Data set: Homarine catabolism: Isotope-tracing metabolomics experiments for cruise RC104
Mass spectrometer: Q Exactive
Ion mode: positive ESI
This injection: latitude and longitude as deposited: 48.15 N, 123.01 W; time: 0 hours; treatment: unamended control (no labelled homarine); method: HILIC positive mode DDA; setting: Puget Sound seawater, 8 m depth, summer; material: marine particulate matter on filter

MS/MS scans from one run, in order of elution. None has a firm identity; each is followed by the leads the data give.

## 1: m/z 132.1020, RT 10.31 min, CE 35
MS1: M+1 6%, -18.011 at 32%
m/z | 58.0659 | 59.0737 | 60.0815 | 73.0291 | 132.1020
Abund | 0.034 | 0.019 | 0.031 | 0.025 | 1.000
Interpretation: [M+H]+ of C6H13NO2; probably Beta-alanine betaine, C[N+](C)(C)CCC(=O)[O-] or a near isomer. Class: Organonitrogen compounds.
Chance of each structure for C6H13NO2 [M+H]+: Beta-alanine betaine, C[N+](C)(C)CCC(=O)[O-], p=0.76 | other, p=0.24
Fragment ions: 58.0659 C3H8N+ dimethyliminium | 60.0815 C3H10N+ protonated trimethylamine | 73.0291 C3H5O2+ (C3H9N lost) | 132.1020 C6H14NO2+ (precursor)

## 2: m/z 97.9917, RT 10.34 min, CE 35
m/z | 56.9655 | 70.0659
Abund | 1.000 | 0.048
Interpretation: Reads as inorganic or metal-containing ion.

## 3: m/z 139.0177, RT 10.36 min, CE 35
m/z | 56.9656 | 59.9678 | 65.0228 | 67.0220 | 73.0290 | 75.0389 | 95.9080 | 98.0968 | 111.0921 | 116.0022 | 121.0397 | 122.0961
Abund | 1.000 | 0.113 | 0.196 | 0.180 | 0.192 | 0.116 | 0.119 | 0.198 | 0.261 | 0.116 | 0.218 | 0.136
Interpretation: Reads as inorganic or metal-containing ion. A better scan would help confirm this.

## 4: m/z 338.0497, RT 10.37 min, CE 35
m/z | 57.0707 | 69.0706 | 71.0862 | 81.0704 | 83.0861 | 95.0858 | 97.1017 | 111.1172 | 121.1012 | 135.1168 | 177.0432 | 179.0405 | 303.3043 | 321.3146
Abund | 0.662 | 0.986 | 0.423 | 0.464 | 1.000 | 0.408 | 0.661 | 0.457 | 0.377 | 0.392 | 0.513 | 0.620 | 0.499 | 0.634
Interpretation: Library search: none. No formula scored well. Low-mass fragments fit 135.1168 C10H15+, 121.1012 C9H13+, 111.1172 C8H15+, 97.1017 C7H13+, 95.0858 C7H11+, 83.0861 C6H11+, 81.0704 C6H9+, 71.0862 C5H11+, 69.0706 C5H9+.

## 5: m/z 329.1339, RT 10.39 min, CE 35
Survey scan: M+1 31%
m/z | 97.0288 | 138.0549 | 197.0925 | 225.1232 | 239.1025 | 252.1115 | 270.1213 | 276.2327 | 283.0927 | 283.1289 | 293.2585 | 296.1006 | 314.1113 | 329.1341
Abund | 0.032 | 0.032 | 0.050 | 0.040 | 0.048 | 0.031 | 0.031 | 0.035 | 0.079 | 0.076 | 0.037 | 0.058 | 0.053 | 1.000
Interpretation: [M+H]+ of C14H20N2O7; best candidate, uncertain: CC=C(NC1=C(OC)C(=NCC(=O)O)CC(O)(CO)C1)C(=O)O.
Chance of each structure for C14H20N2O7 [M+H]+: CC=C(NC1=C(OC)C(=NCC(=O)O)CC(O)(CO)C1)C(=O)O, p=0.54 | COC1=C(NCC(=O)O)CC(=CO)C=C1NC(C(=O)O)C(C)O, p=0.09 | other, p=0.37
Fragment ions: 97.0288 C5H5O2+ | 138.0549 C7H8NO2+ | 197.0925 C9H13N2O3+ | 225.1232 C11H17N2O3+ | 239.1025 C11H15N2O4+ (C3H6O3 lost) | 252.1115 C12H16N2O4+• | 270.1213 C12H18N2O5+• | 283.0927 C12H15N2O6+ (C2H6O lost) | 283.1289 C13H19N2O5+ (CH2O2 lost) | 296.1006 C13H16N2O6+• | 314.1113 C13H18N2O7+• | 329.1341 C14H21N2O7+ (precursor)

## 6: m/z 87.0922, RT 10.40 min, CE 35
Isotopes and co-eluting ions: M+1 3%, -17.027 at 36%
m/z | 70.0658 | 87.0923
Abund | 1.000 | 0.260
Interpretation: Ion C4H11N2+, likely [M+H]+ of C4H10N2; structure open.
Fragment ions: 70.0658 C4H8N+ (NH3 lost) | 87.0923 C4H11N2+ (precursor)

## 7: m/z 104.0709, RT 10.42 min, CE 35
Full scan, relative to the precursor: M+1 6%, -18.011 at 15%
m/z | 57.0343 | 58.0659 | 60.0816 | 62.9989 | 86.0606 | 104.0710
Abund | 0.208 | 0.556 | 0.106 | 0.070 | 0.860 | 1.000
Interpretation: Tentatively 3-aminoisobutanoic acid, CC(CN)C(=O)O or a related isomer (C4H9NO2, [M+H]+).
Chance of each structure for C4H9NO2 [M+H]+: 3-aminoisobutanoic acid, CC(CN)C(=O)O, p=0.34 | other, p=0.66
Fragment ions: 57.0343 C3H5O+ (CH5NO lost) | 58.0659 C3H8N+ (CH2O2 lost) | 60.0816 C3H10N+ (CO2 lost) | 86.0606 C4H8NO+ (H2O lost) | 104.0710 C4H10NO2+ (precursor)

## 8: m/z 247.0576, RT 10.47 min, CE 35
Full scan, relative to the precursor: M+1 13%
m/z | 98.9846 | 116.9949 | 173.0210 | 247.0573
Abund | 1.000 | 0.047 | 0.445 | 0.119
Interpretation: Likely glycero-3-phospho-(1'-glycerol), O=P(O)(OCC(O)CO)OCC(O)CO (C6H15O8P, [M+H]+).
Chance of each structure for C6H15O8P [M+H]+: glycero-3-phospho-(1'-glycerol), O=P(O)(OCC(O)CO)OCC(O)CO, p=0.72 | O=P(O)(OCC(O)CO)OC(CO)CO, p=0.04 | other, p=0.24
Fragment ions: 98.9846 H4O4P+ | 173.0210 C3H10O6P+ (C3H6O2 lost) | 247.0573 C6H16O8P+ (precursor)

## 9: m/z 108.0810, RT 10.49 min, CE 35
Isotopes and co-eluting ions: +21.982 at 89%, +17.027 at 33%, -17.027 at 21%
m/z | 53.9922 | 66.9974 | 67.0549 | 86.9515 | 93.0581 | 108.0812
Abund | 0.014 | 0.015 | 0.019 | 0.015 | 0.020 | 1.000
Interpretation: Ion formula probably C7H10N+.

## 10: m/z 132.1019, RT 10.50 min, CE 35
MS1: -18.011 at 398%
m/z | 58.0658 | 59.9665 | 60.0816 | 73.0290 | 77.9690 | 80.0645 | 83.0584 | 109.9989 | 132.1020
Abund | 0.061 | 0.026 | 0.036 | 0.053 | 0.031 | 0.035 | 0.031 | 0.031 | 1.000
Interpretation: The ion is C6H14NO2+.

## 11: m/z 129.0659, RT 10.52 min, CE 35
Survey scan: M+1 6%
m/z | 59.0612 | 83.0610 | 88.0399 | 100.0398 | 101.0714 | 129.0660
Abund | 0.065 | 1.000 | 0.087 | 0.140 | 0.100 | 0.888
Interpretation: Ion C5H9N2O2+, likely [M+H]+ of C5H8N2O2; structure open.
Chance of each structure for C5H8N2O2 [M+H]+: 1,2,5,6-tetrahydropyrimidine-6-carboxylic acid, O=C(O)C1CC=NCN1, p=0.10 | 1,2,3,6-tetrahydropyrazine-2-carboxylic acid, O=C(O)C1CN=CCN1, p=0.08 | other, p=0.82
Fragment ions: 59.0612 C2H7N2+ (C3H2O2 lost) | 83.0610 C4H7N2+ (CH2O2 lost) | 88.0399 C3H6NO2+ (C2H3N lost) | 100.0398 C4H6NO2+ (CH3N lost) | 101.0714 C4H9N2O+ (CO lost) | 129.0660 C5H9N2O2+ (precursor)

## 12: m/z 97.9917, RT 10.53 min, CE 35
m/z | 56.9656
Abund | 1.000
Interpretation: Reads as inorganic or metal-containing ion.

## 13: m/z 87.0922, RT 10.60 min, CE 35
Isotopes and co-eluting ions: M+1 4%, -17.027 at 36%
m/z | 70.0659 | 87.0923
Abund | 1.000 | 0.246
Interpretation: Ion C4H11N2+, likely [M+H]+ of C4H10N2; structure open.
Chance of each structure for C4H10N2 [M+H]+: 2-methylprop-1-ene-1,1-diamine, CC(C)=C(N)N, p=0.11 | 1-imino-2-methylpropan-2-amine, CC(C)(N)C=N, p=0.04 | but-3-ene-1,1-diamine, C=CCC(N)N, p=0.04 | 2-(methylideneamino)propan-2-amine, C=NC(C)(C)N, p=0.04 | pyrrolidin-3-amine, NC1CCNC1, p=0.03 | other, p=0.74
Fragment ions: 70.0659 C4H8N+ (NH3 lost) | 87.0923 C4H11N2+ (precursor)

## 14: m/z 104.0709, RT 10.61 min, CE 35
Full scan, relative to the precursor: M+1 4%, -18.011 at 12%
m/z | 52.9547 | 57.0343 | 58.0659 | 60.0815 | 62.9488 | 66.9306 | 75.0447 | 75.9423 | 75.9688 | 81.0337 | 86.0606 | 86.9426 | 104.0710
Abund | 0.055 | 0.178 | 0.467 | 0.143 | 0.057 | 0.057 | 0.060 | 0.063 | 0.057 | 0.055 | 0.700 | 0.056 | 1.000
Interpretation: Likely 3-aminoisobutanoic acid, CC(CN)C(=O)O (C4H9NO2, [M+H]+).
Chance of each structure for C4H9NO2 [M+H]+: 3-aminoisobutanoic acid, CC(CN)C(=O)O, p=0.76 | other, p=0.24
Fragment ions: 57.0343 C3H5O+ (CH5NO lost) | 58.0659 C3H8N+ (CH2O2 lost) | 60.0815 C3H10N+ (CO2 lost) | 75.0447 C3H7O2+ (CH3N lost) | 86.0606 C4H8NO+ (H2O lost) | 104.0710 C4H10NO2+ (precursor)

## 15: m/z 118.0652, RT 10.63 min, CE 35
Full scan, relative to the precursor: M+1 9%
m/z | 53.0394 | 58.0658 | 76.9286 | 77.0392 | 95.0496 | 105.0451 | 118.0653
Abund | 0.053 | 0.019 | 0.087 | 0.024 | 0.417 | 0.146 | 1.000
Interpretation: Ion formula probably C8H8N+.

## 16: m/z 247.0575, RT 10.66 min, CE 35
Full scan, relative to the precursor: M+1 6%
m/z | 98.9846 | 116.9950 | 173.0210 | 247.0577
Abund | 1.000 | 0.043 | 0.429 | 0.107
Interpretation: Likely glycero-3-phospho-(1'-glycerol), O=P(O)(OCC(O)CO)OCC(O)CO (C6H15O8P, [M+H]+).
Chance of each structure for C6H15O8P [M+H]+: glycero-3-phospho-(1'-glycerol), O=P(O)(OCC(O)CO)OCC(O)CO, p=0.72 | O=P(O)(OCC(O)CO)OC(CO)CO, p=0.04 | other, p=0.24
Fragment ions: 98.9846 H4O4P+ | 173.0210 C3H10O6P+ (C3H6O2 lost) | 247.0577 C6H16O8P+ (precursor)

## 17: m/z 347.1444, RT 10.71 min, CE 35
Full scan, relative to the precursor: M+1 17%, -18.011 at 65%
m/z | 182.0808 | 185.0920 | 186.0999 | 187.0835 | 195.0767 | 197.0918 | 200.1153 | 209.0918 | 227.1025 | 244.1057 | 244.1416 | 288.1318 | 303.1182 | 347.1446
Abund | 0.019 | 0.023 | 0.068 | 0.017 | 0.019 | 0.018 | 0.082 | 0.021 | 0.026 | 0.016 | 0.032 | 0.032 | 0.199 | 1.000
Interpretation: Likely Porphyra-334, COC1=C(NC(C(=O)O)C(C)O)CC(O)(CO)CC1=NCC(=O)O (C14H22N2O8, [M+H]+).
Chance of each structure for C14H22N2O8 [M+H]+: Porphyra-334, COC1=C(NC(C(=O)O)C(C)O)CC(O)(CO)CC1=NCC(=O)O, p=0.78 | other, p=0.22
Fragment ions: 182.0808 C9H12NO3+ | 185.0920 C8H13N2O3+ | 195.0767 C9H11N2O3+ | 197.0918 C9H13N2O3+ | 209.0918 C10H13N2O3+ | 227.1025 C10H15N2O4+ | 288.1318 C12H20N2O6+• | 347.1446 C14H23N2O8+ (precursor)

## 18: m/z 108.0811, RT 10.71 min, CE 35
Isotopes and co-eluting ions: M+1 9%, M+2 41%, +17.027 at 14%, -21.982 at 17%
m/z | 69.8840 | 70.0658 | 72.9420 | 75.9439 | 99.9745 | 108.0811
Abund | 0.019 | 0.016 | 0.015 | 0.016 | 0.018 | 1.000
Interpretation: Ion formula probably C7H10N+. A better scan would help confirm this.

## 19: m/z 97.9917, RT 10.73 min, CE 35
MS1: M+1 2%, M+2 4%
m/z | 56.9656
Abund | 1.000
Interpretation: Reads as inorganic or metal-containing ion.

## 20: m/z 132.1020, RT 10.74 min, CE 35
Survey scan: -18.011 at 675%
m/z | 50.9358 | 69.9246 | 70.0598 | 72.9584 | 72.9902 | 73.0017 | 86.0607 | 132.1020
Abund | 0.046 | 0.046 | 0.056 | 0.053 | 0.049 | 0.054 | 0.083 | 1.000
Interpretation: Ion formula probably C6H14NO2+.

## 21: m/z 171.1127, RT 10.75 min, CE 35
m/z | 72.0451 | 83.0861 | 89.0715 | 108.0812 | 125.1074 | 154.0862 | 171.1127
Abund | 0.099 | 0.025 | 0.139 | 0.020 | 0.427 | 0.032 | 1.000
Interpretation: Ion C8H15N2O2+, likely [M+H]+ of C8H14N2O2; structure open. The spectrum may be mixed.
Fragment ions: 72.0451 C3H6NO+ (C5H9NO lost) | 83.0861 C6H11+ (C2H4N2O2 lost) | 89.0715 C3H9N2O+ (C5H6O lost) | 108.0812 C7H10N+ (CH5NO2 lost) | 125.1074 C7H13N2+ (CH2O2 lost) | 154.0862 C8H12NO2+ (NH3 lost) | 171.1127 C8H15N2O2+ (precursor)

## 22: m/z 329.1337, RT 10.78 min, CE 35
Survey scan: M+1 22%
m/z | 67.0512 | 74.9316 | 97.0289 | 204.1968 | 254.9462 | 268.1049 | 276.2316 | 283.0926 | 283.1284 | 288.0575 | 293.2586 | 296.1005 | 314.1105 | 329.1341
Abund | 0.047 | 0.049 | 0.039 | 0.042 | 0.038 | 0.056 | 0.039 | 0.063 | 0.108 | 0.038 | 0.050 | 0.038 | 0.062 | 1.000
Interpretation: The ion is C14H21N2O7+. A better scan would help confirm this.

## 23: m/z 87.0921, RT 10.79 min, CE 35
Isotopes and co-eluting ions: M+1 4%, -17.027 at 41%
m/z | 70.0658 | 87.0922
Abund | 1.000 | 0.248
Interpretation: Ion C4H11N2+, likely [M+H]+ of C4H10N2; structure open.
Chance of each structure for C4H10N2 [M+H]+: 2-methylprop-1-ene-1,1-diamine, CC(C)=C(N)N, p=0.11 | 1-imino-2-methylpropan-2-amine, CC(C)(N)C=N, p=0.04 | but-3-ene-1,1-diamine, C=CCC(N)N, p=0.04 | 2-(methylideneamino)propan-2-amine, C=NC(C)(C)N, p=0.04 | pyrrolidin-3-amine, NC1CCNC1, p=0.03 | other, p=0.74
Fragment ions: 70.0658 C4H8N+ (NH3 lost) | 87.0922 C4H11N2+ (precursor)

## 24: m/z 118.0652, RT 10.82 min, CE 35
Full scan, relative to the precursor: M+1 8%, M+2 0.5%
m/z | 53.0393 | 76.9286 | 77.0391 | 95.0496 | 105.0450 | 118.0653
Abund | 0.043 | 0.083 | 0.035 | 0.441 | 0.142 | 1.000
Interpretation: Ion formula probably C8H8N+.

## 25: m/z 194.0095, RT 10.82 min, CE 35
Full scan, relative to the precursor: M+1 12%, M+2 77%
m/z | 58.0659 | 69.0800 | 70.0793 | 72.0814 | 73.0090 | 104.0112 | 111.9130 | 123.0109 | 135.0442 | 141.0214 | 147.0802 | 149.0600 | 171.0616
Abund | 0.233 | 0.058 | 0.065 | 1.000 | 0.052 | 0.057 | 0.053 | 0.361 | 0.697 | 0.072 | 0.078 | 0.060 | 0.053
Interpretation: Ion formula probably C3H9NNaO5S+. This ion alone may not settle the call.

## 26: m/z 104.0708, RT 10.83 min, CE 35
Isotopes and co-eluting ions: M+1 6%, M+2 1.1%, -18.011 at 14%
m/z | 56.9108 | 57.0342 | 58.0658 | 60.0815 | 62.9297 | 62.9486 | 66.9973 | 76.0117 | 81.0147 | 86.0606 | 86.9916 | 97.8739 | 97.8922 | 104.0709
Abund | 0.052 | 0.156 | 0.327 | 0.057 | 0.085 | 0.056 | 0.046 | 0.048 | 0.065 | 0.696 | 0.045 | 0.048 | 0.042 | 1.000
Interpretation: Ion C4H10NO2+, likely [M+H]+ of C4H9NO2; structure open. A better scan would help confirm this.
Chance of each structure for C4H9NO2 [M+H]+: 3-aminoisobutanoic acid, CC(CN)C(=O)O, p=0.42 | other, p=0.58
Fragment ions: 57.0342 C3H5O+ (CH5NO lost) | 58.0658 C3H8N+ (CH2O2 lost) | 60.0815 C3H10N+ (CO2 lost) | 86.0606 C4H8NO+ (H2O lost) | 104.0709 C4H10NO2+ (precursor)

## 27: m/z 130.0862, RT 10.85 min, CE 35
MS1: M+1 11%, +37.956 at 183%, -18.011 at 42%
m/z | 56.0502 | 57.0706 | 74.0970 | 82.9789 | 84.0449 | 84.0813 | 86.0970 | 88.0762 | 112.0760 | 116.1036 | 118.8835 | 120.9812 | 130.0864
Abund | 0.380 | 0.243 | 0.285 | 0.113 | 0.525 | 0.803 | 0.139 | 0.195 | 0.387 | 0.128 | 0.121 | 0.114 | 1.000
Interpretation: Ion C6H12NO2+, likely [M+H]+ of C6H11NO2; structure open. A better scan would help confirm this.
Fragment ions: 56.0502 C3H6N+ (C3H6O2 lost) | 57.0706 C4H9+ (C2H3NO2 lost) | 74.0970 C4H12N+ (C2O2 lost) | 84.0449 C4H6NO+ (C2H6O lost) | 84.0813 C5H10N+ (CH2O2 lost) | 86.0970 C5H12N+ (CO2 lost) | 88.0762 C4H10NO+ (C2H2O lost) | 112.0760 C6H10NO+ (H2O lost) | 130.0864 C6H12NO2+ (precursor)

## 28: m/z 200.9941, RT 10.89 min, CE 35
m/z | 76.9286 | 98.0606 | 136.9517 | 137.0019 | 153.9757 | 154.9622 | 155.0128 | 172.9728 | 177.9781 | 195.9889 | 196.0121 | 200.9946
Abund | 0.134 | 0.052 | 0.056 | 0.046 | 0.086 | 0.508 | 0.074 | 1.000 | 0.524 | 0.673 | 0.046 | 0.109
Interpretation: Reads as inorganic or metal-containing ion. The spectrum may be mixed.

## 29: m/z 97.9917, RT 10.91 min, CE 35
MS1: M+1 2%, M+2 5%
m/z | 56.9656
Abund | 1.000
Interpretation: Reads as inorganic or metal-containing ion.
